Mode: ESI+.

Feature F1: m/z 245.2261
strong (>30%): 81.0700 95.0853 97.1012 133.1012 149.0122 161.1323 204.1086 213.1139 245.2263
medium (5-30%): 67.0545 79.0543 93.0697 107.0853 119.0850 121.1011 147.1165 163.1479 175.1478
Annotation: The ion is C18H29+. May be an in-source fragment. It comes off at 6.1 min.
Peak assignments: 245.2263 = precursor; 175.1478 = C13H19+ (loss of C5H10); 163.1479 = C12H19+ (loss of C6H10); 161.1323 = C12H17+ (loss of C6H12); 147.1165 = C11H15+ (loss of C7H14); 133.1012 = C10H13+; 121.1011 = C9H13+; 119.0850 = C9H11+; 107.0853 = C8H11+; 97.1012 = C7H13+; 95.0853 = C7H11+; 93.0697 = C7H9+; 81.0700 = C6H9+; 79.0543 = C6H7+; 67.0545 = C5H7+

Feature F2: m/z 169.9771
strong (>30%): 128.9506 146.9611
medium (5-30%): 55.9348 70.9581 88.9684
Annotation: Likely inorganic or metal-containing ion. It comes off at 6.1 min.

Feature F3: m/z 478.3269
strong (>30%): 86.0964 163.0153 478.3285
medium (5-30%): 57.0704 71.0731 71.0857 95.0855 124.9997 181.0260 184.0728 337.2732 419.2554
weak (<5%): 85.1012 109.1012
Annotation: A weak lead: LPC 16:0, C24H50NO7P, [M+H-H2O]+. It comes off at 6.2 min.
Peak assignments: 478.3285 = precursor; 419.2554 = C21H40O6P+ (loss of C3H9N); 337.2732 = C21H37O3+; 184.0728 = C5H15NO4P+; 181.0260 = C5H10O5P+; 163.0153 = C5H8O4P+; 124.9997 = C2H6O4P+; 109.1012 = C8H13+; 95.0855 = C7H11+; 86.0964 = C5H12N+; 85.1012 = C6H13+; 71.0857 = C5H11+; 57.0704 = C4H9+

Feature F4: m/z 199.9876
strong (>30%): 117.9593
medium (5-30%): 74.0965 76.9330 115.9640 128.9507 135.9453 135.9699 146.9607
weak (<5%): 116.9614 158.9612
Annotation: Likely inorganic or metal-containing ion. It comes off at 6.3 min.

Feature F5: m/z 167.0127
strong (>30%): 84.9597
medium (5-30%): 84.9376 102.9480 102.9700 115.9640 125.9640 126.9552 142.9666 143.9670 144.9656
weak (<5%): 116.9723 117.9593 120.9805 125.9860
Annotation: Likely inorganic or metal-containing ion. It comes off at 6.3 min.

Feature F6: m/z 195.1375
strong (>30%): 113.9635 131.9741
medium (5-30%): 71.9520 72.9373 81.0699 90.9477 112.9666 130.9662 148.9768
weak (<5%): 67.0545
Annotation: Likely formula C12H18O2 ([M+H]+, ion C12H19O2+). Some main peaks are unassigned, so the spectrum may be mixed. It comes off at 6.3 min.

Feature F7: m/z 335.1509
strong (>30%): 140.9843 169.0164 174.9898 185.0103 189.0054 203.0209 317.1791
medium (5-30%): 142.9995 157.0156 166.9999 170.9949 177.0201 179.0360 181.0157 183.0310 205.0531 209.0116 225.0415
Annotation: Reads as nickel adduct ion (NiC16H27N3O+). It comes off at 6.3 min.

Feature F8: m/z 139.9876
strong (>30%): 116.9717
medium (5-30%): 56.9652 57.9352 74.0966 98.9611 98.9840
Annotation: Likely inorganic or metal-containing ion. It comes off at 6.3 min.

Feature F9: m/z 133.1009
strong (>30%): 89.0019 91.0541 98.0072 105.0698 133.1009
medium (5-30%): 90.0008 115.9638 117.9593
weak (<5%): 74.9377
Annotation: The ion is C10H13+. It comes off at 6.3 min.

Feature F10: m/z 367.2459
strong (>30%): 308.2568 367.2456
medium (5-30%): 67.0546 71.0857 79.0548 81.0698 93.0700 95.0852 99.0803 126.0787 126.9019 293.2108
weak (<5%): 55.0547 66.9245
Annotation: Tentative composition C21H35O5+. This scan alone may not settle the call. It comes off at 6.3 min.
Peak assignments: 367.2456 = precursor; 293.2108 = C18H29O3+ (loss of C3H6O2); 99.0803 = C6H11O+; 95.0852 = C7H11+; 93.0700 = C7H9+; 81.0698 = C6H9+; 79.0548 = C6H7+; 71.0857 = C5H11+; 67.0546 = C5H7+; 55.0547 = C4H7+

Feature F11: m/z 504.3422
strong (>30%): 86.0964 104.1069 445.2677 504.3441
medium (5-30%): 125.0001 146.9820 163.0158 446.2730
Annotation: A weak lead: LPC O-16:0, C24H52NO6P, [M+Na]+. It comes off at 6.3 min.
Peak assignments: 504.3441 = precursor; 445.2677 = C21H43NaO6P+ (loss of C3H9N); 146.9820 = C2H5NaO4P+; 104.1069 = C5H14NO+; 86.0964 = C5H12N+

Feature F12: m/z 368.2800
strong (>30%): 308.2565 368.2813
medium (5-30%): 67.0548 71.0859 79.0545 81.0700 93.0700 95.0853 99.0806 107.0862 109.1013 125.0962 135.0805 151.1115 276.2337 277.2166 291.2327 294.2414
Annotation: The ion is C21H38NO4+. It comes off at 6.4 min.

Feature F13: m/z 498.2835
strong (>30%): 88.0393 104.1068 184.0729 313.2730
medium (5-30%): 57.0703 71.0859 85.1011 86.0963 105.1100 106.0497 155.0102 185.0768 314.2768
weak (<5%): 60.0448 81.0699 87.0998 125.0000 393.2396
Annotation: A weak lead: LPS 16:0, C22H44NO9P, [M+H]+. It comes off at 6.4 min.
Peak assignments: 393.2396 = C19H38O6P+; 313.2730 = C19H37O3+; 184.0729 = C5H15NO4P+; 155.0102 = C3H8O5P+; 125.0000 = C2H6O4P+; 106.0497 = C3H8NO3+; 104.1068 = C5H14NO+; 88.0393 = C3H6NO2+; 86.0963 = C5H12N+; 85.1011 = C6H13+; 81.0699 = C6H9+; 71.0859 = C5H11+; 60.0448 = C2H6NO+; 57.0703 = C4H9+

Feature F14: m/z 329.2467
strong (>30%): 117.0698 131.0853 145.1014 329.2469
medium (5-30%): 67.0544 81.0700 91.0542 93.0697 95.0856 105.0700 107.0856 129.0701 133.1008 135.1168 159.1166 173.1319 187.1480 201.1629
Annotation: Probably FA 22:5;O, C22H34O3, as [M+H-H2O]+. It comes off at 6.4 min.
Peak assignments: 329.2469 = precursor; 201.1629 = C15H21+; 187.1480 = C14H19+; 173.1319 = C13H17+; 159.1166 = C12H15+; 145.1014 = C11H13+; 135.1168 = C10H15+; 133.1008 = C10H13+; 131.0853 = C10H11+; 129.0701 = C10H9+; 117.0698 = C9H9+; 107.0856 = C8H11+; 105.0700 = C8H9+; 95.0856 = C7H11+; 93.0697 = C7H9+; 91.0542 = C7H7+; 81.0700 = C6H9+; 67.0544 = C5H7+

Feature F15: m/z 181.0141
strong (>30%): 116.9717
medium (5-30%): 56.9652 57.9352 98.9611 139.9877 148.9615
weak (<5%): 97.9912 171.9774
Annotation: Likely inorganic or metal-containing ion. It comes off at 6.4 min.

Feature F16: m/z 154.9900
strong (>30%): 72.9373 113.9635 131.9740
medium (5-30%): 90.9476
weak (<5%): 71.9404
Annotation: Likely inorganic or metal-containing ion. It comes off at 6.4 min.

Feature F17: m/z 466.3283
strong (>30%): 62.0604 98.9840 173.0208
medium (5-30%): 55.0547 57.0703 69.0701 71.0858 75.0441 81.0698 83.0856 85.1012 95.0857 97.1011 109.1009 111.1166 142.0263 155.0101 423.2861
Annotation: Likely formula C23H48NO6P ([M+H]+, ion C23H49NO6P+). It comes off at 6.4 min.
Peak assignments: 423.2861 = C21H44O6P+ (loss of C2H5N); 173.0208 = C3H10O6P+; 155.0101 = C3H8O5P+; 142.0263 = C2H9NO4P+; 111.1166 = C8H15+; 109.1009 = C8H13+; 98.9840 = H4O4P+; 97.1011 = C7H13+; 95.0857 = C7H11+; 85.1012 = C6H13+; 83.0856 = C6H11+; 81.0698 = C6H9+; 75.0441 = C3H7O2+; 71.0858 = C5H11+; 69.0701 = C5H9+; 62.0604 = C2H8NO+; 57.0703 = C4H9+; 55.0547 = C4H7+

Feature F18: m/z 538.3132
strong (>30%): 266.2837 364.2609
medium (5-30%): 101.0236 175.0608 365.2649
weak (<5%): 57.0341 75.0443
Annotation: A weak lead: PE O-20:2;O2, C25H48NO9P, [M+H]+. It comes off at 6.5 min.
Peak assignments: 364.2609 = C18H39NO4P+; 266.2837 = C18H36N+; 175.0608 = C7H11O5+; 101.0236 = C4H5O3+; 75.0443 = C3H7O2+; 57.0341 = C3H5O+

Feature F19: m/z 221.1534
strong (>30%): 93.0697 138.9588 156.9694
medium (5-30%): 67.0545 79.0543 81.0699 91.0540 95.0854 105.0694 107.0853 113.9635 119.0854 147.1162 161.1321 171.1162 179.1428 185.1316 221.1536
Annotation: The ion is C14H21O2+. It comes off at 6.5 min.

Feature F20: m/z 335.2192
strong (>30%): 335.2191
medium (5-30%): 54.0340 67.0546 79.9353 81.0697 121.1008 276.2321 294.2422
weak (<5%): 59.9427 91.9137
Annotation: Tentative composition C18H32NaO4+. This ion alone may not settle the call. It comes off at 6.5 min.

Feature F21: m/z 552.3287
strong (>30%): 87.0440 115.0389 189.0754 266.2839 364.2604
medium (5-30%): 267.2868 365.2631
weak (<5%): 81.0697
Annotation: Tentative composition C26H51NO9P+. It comes off at 6.5 min.
Peak assignments: 364.2604 = C18H39NO4P+; 266.2839 = C18H36N+; 189.0754 = C8H13O5+; 115.0389 = C5H7O3+; 87.0440 = C4H7O2+; 81.0697 = C6H9+

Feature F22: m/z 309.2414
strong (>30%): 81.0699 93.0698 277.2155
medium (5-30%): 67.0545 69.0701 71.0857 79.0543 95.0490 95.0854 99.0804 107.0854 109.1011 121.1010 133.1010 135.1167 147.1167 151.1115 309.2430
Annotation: A weak lead: FA 18:3;O methyl ester, C19H32O3, [M+H]+. It comes off at 6.5 min.
Peak assignments: 309.2430 = precursor; 277.2155 = C18H29O2+ (loss of CH4O); 151.1115 = C10H15O+; 147.1167 = C11H15+; 135.1167 = C10H15+; 133.1010 = C10H13+; 121.1010 = C9H13+; 109.1011 = C8H13+; 107.0854 = C8H11+; 99.0804 = C6H11O+; 95.0854 = C7H11+; 95.0490 = C6H7O+; 93.0698 = C7H9+; 81.0699 = C6H9+; 79.0543 = C6H7+; 71.0857 = C5H11+; 69.0701 = C5H9+; 67.0545 = C5H7+

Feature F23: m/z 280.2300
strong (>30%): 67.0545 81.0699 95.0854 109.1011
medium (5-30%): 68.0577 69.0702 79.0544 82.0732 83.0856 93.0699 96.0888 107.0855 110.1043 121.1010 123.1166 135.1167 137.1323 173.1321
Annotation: Low-mass fragments fit 79.0544 C6H7+, 69.0702 C5H9+, 67.0545 C5H7+. It comes off at 6.6 min.

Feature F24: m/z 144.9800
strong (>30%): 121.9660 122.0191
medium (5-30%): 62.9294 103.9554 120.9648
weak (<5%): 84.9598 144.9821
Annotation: Likely inorganic or metal-containing ion. It comes off at 6.6 min.

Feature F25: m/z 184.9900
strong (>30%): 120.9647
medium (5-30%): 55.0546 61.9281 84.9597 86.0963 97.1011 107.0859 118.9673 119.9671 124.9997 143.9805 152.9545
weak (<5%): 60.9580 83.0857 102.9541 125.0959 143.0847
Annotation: Likely inorganic or metal-containing ion. It comes off at 6.6 min.

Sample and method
Source: Mus musculus
Acquired on: Q Exactive
Run details: sex: female; material: ovary; extract: methanol-water (1:1); method: C18 reverse phase, positive ESI, Q Exactive
Project: ABX 3D Mouse Plates 17-21
